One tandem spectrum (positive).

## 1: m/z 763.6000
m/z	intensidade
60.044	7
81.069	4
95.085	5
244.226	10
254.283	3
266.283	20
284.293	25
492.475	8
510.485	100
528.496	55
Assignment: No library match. Formula: undetermined. Small ions: 95.085 C7H11+, 60.044 C2H6NO+. Eluted at 766 s.

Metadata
Listed for the study as a whole: environmental samples, Synechococcus
Acquired on: Q Exactive Plus
Preparation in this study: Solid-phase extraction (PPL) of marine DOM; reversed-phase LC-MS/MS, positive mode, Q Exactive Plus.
Method: positive mode MS2, Q Exactive Plus
Material: algal extract
Data set: DOM Inter-Laboratory-LCMS-2021-Lab030
Keywords: DOM, Interlab study
